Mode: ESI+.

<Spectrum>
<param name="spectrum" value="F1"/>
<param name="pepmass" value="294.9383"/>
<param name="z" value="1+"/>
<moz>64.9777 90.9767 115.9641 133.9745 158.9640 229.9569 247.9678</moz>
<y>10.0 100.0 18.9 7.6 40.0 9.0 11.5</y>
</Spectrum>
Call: Reads as inorganic or metal-containing ion. RT = 11.7 min

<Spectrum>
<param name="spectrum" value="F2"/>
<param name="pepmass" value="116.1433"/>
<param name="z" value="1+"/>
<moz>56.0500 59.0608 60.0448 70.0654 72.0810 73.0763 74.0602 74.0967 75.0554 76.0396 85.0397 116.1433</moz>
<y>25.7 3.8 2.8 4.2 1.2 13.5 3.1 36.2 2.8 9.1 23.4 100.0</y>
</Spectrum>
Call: Likely formula C7H17N ([M+H]+, ion C7H18N+). RT = 11.7 min

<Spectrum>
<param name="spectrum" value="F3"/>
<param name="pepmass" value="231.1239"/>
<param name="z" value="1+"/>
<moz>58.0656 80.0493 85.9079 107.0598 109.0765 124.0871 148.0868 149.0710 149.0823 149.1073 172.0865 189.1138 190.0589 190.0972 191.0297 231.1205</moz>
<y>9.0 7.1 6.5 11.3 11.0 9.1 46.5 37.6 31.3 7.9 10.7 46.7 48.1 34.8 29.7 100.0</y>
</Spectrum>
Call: Neutral losses: C2H2O to 189.1138. Small ions: 172.0865 C10H10N3+, 149.1073 C9H13N2+, 149.0823 C7H9N4+, 148.0868 C8H10N3+, 124.0871 C6H10N3+, 109.0765 C6H9N2+, 107.0598 C6H7N2+, 80.0493 C5H6N+, 58.0656 C3H8N+. No formula scored well. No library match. RT = 11.7 min

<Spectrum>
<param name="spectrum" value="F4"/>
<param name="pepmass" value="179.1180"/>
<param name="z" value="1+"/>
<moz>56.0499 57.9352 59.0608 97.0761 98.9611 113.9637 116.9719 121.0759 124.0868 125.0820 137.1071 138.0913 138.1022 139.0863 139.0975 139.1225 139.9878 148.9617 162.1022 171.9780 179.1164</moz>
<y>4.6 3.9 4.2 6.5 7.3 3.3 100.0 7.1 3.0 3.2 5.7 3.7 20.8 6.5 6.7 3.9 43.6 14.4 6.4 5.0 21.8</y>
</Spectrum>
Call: Tentative composition C10H15N2O+. The call may need more than this one scan. Some main peaks are unassigned, so the spectrum may be mixed. RT = 11.8 min

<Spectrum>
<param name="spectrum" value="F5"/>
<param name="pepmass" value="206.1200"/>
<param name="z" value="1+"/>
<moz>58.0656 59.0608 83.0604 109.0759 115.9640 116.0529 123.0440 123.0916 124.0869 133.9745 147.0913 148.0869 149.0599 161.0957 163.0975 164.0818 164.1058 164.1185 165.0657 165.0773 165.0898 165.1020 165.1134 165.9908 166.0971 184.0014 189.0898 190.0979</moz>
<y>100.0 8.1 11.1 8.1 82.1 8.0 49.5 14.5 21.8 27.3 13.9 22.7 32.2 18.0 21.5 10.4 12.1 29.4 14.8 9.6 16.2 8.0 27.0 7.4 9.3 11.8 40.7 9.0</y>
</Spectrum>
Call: Small ions: 58.0656 C3H8N+. No formula scored well. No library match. RT = 11.8 min

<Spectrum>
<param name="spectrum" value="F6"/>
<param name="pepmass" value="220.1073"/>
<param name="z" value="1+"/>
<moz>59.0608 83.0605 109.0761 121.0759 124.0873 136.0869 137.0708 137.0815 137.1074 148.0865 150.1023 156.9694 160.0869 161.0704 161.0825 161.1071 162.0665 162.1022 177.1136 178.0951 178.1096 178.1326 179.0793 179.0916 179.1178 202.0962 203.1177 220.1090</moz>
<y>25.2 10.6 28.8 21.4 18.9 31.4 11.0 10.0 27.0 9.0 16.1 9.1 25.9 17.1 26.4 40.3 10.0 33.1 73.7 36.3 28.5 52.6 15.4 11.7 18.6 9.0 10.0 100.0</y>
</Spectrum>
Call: Neutral losses: H2O to 202.0962, C2H4O2 to 160.0869. Small ions: 162.1022 C9H12N3+, 161.1071 C10H13N2+, 160.0869 C9H10N3+, 150.1023 C8H12N3+, 148.0865 C8H10N3+, 137.1074 C8H13N2+, 137.0708 C7H9N2O+, 136.0869 C7H10N3+, 121.0759 C7H9N2+, 109.0761 C6H9N2+, 83.0605 C4H7N2+, 59.0608 C2H7N2+. No formula scored well. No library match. RT = 11.8 min

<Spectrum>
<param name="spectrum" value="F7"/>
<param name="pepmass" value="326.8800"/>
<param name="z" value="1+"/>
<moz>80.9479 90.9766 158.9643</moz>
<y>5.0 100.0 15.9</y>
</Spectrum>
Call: Reads as inorganic or metal-containing ion. This scan alone may not settle the call. RT = 11.8 min

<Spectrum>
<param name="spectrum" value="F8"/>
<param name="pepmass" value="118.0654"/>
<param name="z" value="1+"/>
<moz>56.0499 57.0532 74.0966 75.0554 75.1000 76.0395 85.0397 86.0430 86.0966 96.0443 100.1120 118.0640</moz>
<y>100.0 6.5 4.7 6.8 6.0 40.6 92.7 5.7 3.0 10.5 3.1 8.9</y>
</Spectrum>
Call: Tentative composition C8H8N+. RT = 11.8 min

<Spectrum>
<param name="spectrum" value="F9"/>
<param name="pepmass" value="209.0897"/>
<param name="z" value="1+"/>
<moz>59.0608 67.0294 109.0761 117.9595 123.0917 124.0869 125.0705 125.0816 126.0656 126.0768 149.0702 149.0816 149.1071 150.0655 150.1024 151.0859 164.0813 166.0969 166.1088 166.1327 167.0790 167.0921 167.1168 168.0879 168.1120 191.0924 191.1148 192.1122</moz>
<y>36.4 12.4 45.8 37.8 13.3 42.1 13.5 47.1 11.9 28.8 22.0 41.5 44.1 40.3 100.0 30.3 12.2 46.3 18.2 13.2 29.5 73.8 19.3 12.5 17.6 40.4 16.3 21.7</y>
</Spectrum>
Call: Ion formula C8H14N2NaO3+; adduct and structure open. Another ion of the same compound would help confirm this. RT = 11.8 min.
Peak formulas, by exact mass: 59.0608 C2H7N2+; 67.0294 C3H3N2+; 109.0761 C6H9N2+; 123.0917 C7H11N2+ (loss of CH3NaO3); 125.0705 C6H9N2O+ (loss of C2H5NaO2); 149.0702 C8H9N2O+ (loss of H5NaO2); 151.0859 C8H11N2O+ (loss of H3NaO2); 167.0790 C6H12N2NaO2+ (loss of C2H2O)

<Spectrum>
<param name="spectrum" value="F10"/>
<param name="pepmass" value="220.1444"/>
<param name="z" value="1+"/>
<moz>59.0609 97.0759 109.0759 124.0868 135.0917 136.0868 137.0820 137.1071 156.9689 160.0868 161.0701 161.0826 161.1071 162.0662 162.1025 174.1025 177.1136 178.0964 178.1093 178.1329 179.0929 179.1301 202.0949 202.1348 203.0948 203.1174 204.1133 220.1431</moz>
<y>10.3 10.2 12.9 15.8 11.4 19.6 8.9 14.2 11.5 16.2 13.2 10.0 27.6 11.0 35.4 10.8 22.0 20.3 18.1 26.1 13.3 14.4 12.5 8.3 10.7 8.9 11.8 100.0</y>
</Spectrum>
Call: Likely formula C12H17N3O ([M+H]+, ion C12H18N3O+). RT = 11.8 min.
Peak formulas, by exact mass: 59.0609 C2H7N2+; 97.0759 C5H9N2+; 109.0759 C6H9N2+; 124.0868 C6H10N3+ (loss of C6H8O); 135.0917 C8H11N2+ (loss of C4H7NO); 136.0868 C7H10N3+ (loss of C5H8O); 137.1071 C8H13N2+ (loss of C4H5NO); 160.0868 C9H10N3+ (loss of C3H8O); 161.0701 C9H9N2O+ (loss of C3H9N); 161.0826 C10H11NO+•; 161.1071 C10H13N2+ (loss of C2H5NO); 162.0662 C8H8N3O+ (loss of C4H10); 162.1025 C9H12N3+ (loss of C3H6O); 174.1025 C10H12N3+ (loss of C2H6O); 178.1093 C10H14N2O+•; 179.1301 C11H17NO+•; 202.1348 C12H16N3+ (loss of H2O); 203.1174 C12H15N2O+ (loss of NH3); 204.1133 C11H14N3O+ (loss of CH4); 220.1431 C12H18N3O+ (precursor)

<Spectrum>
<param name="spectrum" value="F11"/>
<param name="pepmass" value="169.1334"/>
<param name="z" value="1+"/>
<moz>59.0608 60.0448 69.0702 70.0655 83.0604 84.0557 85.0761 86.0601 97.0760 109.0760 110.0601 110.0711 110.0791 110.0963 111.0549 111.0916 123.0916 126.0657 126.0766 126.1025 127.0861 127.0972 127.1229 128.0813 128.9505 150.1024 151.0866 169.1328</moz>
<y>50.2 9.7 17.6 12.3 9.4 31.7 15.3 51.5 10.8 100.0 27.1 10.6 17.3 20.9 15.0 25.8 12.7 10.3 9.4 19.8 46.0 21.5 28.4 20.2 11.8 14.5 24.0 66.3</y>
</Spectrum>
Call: Likely formula C9H16N2O ([M+H]+, ion C9H17N2O+). RT = 11.8 min.
Peak formulas, by exact mass: 59.0608 C2H7N2+; 60.0448 C2H6NO+; 69.0702 C5H9+; 70.0655 C4H8N+ (loss of C5H9NO); 83.0604 C4H7N2+ (loss of C5H10O); 85.0761 C4H9N2+ (loss of C5H8O); 86.0601 C4H8NO+ (loss of C5H9N); 97.0760 C5H9N2+ (loss of C4H8O); 109.0760 C6H9N2+ (loss of C3H8O); 110.0601 C6H8NO+ (loss of C3H9N); 110.0963 C7H12N+ (loss of C2H5NO); 111.0549 C5H7N2O+ (loss of C4H10); 111.0916 C6H11N2+ (loss of C3H6O); 123.0916 C7H11N2+ (loss of C2H6O); 127.0861 C6H11N2O+ (loss of C3H6); 127.1229 C7H15N2+ (loss of C2H2O); 169.1328 C9H17N2O+ (precursor)

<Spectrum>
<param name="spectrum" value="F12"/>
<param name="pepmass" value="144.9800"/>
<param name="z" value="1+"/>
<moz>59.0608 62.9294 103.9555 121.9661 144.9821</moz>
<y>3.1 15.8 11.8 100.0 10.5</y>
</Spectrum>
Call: Reads as inorganic or metal-containing ion. This scan alone may not settle the call. RT = 11.8 min

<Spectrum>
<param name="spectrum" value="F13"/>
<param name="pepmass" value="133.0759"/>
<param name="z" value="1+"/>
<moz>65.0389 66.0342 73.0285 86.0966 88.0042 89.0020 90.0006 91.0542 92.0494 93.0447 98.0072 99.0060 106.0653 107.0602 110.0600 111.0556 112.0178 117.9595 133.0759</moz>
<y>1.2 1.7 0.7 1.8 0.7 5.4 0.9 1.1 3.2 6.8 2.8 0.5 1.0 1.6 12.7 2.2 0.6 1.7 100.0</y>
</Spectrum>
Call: Ion formula C8H9N2+; adduct and structure open. Another ion of the same compound would help confirm this. RT = 11.8 min

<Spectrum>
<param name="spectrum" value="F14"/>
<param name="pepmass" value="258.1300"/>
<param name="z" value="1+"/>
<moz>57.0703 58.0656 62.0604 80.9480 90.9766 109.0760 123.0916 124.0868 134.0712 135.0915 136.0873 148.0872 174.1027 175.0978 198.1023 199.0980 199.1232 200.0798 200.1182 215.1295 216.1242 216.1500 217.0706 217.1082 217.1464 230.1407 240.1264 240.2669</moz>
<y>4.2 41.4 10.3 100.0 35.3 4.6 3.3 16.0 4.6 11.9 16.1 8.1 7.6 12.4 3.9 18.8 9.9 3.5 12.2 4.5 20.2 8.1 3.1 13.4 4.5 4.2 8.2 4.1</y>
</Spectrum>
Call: Small ions: 62.0604 C2H8NO+, 58.0656 C3H8N+. No formula scored well. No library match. RT = 11.8 min

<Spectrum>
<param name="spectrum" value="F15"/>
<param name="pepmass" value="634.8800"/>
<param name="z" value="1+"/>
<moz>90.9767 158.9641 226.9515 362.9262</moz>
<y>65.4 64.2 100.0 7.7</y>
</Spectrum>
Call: Reads as inorganic or metal-containing ion. RT = 11.8 min

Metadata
Sample origin: Escherichia coli
Instrument: Q Exactive
Preparation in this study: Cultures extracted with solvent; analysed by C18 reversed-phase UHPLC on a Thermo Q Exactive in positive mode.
Method: C18 RP-UHPLC positive, Q Exactive
Title: cheese cultures - Jan 2018
Keywords: cheese, bacteria, fungi, untargeted
